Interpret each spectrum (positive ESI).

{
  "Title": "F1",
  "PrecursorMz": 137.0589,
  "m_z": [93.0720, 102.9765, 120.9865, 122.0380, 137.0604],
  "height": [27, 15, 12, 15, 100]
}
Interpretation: Best ion formula, uncertain: C8H9O2+. May be an in-source fragment. tR 209 s.

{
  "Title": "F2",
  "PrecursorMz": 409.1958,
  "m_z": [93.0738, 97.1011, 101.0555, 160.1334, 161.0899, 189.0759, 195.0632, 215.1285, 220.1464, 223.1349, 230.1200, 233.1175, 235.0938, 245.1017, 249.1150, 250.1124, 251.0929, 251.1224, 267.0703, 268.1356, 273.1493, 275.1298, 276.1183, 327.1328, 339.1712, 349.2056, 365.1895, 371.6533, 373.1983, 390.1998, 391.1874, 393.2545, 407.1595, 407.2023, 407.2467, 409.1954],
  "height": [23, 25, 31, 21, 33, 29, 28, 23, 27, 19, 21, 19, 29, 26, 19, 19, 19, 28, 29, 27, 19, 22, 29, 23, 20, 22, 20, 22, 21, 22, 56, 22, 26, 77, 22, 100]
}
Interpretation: Precursor loses H2O to 391.1874. Fragments with one fitting formula: 97.1011 C7H13+. tR 219 s.

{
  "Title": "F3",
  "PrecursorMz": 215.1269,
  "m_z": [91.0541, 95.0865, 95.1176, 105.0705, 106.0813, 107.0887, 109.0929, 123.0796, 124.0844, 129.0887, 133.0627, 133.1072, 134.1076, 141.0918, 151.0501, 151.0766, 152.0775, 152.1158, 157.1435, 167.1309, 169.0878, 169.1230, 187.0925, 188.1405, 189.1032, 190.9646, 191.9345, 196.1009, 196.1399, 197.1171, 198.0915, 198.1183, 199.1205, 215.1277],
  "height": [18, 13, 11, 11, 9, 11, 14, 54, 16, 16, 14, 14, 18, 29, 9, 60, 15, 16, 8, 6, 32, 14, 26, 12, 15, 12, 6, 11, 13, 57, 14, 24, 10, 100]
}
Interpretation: Best ion formula, uncertain: C11H19O4+. tR 226 s.

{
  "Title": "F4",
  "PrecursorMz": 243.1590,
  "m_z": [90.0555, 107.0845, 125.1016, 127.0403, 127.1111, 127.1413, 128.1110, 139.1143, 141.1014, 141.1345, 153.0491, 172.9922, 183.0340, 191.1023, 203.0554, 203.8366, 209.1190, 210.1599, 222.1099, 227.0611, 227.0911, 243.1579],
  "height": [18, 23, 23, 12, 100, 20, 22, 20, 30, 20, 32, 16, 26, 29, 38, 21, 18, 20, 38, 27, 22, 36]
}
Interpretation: Best ion formula, uncertain: C13H23O4+. A better scan would help confirm this. Much of the strong signal is not assigned to this ion. tR 228 s.

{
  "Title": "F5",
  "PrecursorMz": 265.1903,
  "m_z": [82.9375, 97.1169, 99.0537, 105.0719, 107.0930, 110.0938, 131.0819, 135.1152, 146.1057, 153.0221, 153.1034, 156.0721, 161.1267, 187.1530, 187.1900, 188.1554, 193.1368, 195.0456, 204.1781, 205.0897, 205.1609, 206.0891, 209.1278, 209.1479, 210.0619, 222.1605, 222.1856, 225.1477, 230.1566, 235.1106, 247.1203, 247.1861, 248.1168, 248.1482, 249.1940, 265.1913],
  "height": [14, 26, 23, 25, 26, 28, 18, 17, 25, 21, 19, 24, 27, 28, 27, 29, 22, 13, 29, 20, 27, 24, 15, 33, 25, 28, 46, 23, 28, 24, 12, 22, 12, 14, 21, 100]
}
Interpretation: Composition C15H25N2O2+; not identified further. A better scan would help confirm this. Much of the strong signal is not assigned to this ion. tR 235 s.

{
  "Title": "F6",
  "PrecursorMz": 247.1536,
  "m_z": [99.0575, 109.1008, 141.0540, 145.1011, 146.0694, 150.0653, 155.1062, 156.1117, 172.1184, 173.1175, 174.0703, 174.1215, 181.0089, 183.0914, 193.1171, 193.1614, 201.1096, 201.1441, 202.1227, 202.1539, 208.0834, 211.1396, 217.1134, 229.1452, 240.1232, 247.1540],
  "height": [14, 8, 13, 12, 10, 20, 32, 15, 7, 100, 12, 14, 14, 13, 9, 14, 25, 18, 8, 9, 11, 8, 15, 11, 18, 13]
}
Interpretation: Best ion formula, uncertain: C12H23O5+. Much of the strong signal is not assigned to this ion. tR 237 s.

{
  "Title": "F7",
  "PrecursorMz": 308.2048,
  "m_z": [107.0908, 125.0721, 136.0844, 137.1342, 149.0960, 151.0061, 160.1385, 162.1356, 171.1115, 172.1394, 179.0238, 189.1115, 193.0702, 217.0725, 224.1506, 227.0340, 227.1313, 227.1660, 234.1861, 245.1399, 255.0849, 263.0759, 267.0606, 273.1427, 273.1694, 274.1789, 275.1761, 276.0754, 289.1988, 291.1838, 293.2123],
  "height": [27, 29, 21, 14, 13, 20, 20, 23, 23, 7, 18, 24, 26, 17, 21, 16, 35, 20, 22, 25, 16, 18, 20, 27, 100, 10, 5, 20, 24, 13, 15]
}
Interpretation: Candidate ion formulas, none certain: C18H30NOS+ 0.10. Precursor loses H2O + NH3 to 273.1694. Fragments with one fitting formula: 137.1342 C10H17+. tR 240 s.

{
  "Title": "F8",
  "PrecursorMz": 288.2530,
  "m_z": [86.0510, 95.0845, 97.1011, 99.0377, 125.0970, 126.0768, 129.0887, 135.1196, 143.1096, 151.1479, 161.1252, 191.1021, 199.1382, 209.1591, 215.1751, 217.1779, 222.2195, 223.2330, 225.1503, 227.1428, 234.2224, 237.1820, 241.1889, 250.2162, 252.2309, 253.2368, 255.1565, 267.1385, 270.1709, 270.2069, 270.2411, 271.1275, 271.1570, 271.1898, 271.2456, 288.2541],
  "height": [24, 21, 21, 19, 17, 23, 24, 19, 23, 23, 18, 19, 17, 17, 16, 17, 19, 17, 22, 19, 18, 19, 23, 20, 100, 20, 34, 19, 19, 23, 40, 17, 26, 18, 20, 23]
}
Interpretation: Peaks explained: 270.2411 C16H32NO2+, 252.2309 C16H30NO+. Best ion formula, uncertain: C16H34NO3+. Much of the strong signal is not assigned to this ion. tR 255 s.

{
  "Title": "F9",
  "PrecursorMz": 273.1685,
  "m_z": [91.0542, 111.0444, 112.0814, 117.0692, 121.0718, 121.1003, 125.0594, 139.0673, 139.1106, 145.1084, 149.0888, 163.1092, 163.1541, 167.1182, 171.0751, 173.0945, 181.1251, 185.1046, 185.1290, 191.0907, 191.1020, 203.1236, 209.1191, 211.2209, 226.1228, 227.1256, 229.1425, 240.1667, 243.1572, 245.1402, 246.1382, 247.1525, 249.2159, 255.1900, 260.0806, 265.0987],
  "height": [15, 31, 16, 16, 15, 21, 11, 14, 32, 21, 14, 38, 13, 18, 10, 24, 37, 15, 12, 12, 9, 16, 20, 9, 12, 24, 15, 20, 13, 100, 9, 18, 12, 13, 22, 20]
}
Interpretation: Precursor loses CH2O to 243.1572, C2H6O to 227.1256. Fragments with one fitting formula: 163.1541 C6H19N4O+. tR 259 s.

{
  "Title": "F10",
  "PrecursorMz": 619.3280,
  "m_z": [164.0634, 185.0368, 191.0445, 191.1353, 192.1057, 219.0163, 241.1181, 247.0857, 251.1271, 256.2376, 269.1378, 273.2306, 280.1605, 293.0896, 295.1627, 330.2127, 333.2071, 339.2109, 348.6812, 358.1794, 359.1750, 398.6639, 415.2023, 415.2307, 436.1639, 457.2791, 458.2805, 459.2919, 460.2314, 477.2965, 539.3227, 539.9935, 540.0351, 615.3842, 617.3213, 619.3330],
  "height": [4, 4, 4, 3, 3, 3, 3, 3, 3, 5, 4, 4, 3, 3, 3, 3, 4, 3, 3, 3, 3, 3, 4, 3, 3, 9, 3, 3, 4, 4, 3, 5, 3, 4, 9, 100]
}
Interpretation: Best ion formula, uncertain: C28H52NaO13+. Another ion of the same compound would help confirm this. tR 267 s.

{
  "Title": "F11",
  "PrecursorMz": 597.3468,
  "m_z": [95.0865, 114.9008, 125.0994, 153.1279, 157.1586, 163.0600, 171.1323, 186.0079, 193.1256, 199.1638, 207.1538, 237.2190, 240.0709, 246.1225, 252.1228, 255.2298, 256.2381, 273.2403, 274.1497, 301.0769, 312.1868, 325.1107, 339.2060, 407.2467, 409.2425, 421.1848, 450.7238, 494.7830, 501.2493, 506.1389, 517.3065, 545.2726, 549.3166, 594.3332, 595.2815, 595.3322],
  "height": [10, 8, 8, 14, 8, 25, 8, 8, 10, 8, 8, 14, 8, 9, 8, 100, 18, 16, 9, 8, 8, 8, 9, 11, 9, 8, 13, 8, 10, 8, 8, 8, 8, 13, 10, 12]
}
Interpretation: Best ion formula, uncertain: C28H53O13+. tR 268 s.
Candidates for C28H52O13 [M+H]+, with the chance of each: COC(=O)CCCCCCCCCCCCCCOC1OC(COC2OC(CO)C(O)C(O)C2O)C(O)C(O)C1O, p=0.19; CC(CCCCCCCCCCCCCC(=O)O)OC1OC(CO)C(O)C(O)C1OC1OC(CO)C(O)C(O)C1O, p=0.11; COC(=O)CCCCCCCCCCCCCCOC1OC(CO)C(OC2OC(CO)C(O)C(O)C2O)C(O)C1O, p=0.11; O=C(O)CCCCCCCCCCCCCCCOC1OC(CO)C(O)C(O)C1OC1OC(CO)C(O)C(O)C1O, p=0.10; CCCCCCCC(O)C(CCCCCC)C(=O)OCC1OC(OC2OC(CO)C(O)C(O)C2O)C(O)C(O)C1O, p=0.08; something else, p=0.41

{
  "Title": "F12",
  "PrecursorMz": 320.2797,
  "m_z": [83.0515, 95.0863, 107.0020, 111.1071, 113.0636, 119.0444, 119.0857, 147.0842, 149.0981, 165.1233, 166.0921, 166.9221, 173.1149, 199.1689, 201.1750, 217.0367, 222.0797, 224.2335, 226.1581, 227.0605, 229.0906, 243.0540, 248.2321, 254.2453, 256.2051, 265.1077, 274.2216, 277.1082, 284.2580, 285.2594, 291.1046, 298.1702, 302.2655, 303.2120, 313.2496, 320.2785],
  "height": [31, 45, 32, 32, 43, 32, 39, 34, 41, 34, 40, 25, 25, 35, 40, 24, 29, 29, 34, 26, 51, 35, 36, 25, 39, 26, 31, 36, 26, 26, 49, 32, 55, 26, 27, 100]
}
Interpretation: Best ion formula, uncertain: C17H38NO4+. Another ion of the same compound would help confirm this. Much of the strong signal is not assigned to this ion. tR 272 s.

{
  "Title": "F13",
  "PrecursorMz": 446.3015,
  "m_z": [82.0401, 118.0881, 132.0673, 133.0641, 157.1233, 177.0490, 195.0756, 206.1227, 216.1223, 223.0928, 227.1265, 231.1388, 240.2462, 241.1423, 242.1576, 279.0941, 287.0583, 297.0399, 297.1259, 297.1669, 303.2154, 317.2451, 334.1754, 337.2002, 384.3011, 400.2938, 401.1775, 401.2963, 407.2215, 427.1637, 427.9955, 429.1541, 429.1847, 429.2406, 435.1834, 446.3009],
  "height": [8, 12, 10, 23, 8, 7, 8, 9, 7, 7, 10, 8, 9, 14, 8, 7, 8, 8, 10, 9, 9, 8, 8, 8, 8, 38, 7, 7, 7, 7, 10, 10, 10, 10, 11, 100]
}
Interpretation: Candidate ion formulas, none certain: C25H40N3O4+ 0.27. Precursor loses CH2O2 to 400.2938. Fragments with one fitting formula: 118.0881 C5H12NO2+. tR 273 s.

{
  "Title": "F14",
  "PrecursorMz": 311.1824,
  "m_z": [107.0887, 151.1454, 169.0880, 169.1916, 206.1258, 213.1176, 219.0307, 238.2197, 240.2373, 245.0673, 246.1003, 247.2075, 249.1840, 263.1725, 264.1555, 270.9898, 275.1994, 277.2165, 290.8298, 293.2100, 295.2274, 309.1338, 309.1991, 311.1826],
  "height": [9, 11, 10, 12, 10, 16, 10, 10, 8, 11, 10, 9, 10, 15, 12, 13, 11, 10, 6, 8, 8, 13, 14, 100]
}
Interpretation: Best ion formula, uncertain: C17H27O5+. This spectrum alone may not be enough to confirm it. Much of the strong signal is not assigned to this ion. tR 278 s.

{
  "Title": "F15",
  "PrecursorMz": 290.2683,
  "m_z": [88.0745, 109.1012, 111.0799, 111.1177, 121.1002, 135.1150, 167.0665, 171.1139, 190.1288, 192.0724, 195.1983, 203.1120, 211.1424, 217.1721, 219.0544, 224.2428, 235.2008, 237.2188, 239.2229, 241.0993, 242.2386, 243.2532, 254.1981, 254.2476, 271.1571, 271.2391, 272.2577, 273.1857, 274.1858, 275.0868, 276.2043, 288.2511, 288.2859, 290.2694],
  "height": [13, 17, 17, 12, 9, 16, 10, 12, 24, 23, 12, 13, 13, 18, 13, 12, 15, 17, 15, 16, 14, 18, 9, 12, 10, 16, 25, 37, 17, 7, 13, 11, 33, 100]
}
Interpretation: Precursor loses H2O to 272.2577, 2 H2O to 254.2476. Fragments with one fitting formula: 88.0745 C4H10NO+. tR 283 s.

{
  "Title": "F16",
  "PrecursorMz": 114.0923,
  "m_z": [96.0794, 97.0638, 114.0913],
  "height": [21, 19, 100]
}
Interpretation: Ion C6H12NO+, likely [M+H]+ of C6H11NO; structure open. A better scan would help confirm this. tR 283 s.

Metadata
Source: Homo sapiens
MS platform: maXis
Preparation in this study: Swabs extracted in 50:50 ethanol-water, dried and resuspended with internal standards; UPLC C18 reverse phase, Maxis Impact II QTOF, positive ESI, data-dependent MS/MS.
Run details: time: Week 8; method: reverse phase C18, positive ESI, Maxis Impact II; material: skin swab, chest; clinical group: healthy
Title: Lululemon clothes study
Accession: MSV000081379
